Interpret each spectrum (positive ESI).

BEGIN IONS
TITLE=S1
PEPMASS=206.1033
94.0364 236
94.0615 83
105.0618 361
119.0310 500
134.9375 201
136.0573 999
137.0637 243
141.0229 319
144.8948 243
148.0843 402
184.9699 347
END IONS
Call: Tentative composition C9H12N5O+. Much of the strong signal is not assigned to this ion. Elutes at 1.4 min.

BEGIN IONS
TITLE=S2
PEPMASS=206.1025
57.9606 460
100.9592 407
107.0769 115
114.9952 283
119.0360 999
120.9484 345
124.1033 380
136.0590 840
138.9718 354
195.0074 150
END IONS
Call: Tentatively 9-(tetrahydrofuryl)adenine, Nc1ncnc2c1ncn2C1CCCO1 (C9H11N5O, [M+H]+). Much of the strong signal is not assigned to this ion. Elutes at 2.0 min.

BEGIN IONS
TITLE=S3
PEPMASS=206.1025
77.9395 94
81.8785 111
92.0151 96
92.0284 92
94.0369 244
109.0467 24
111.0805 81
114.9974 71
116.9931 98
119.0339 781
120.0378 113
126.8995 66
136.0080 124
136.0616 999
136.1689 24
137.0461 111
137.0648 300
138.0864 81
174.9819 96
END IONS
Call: C9H12N5O+; most likely C9H11N5O as [M+H]+. No structure assigned. Elutes at 2.6 min.
Chance of each structure for C9H11N5O [M+H]+: 0.18 9-(tetrahydrofuryl)adenine, Nc1ncnc2c1ncn2C1CCCO1; 0.82 something else
Peak assignments: 119.0339: C5H3N4+ loss of C4H9NO; 136.0616: C5H6N5+ loss of C4H6O; 137.0461: C5H5N4O+ loss of C4H7N

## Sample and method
Mass spectrometer: maXis
Run type: standard
Dose: 10 µM
Extract: methanol
Study: NIH Pharmacologically Active Library
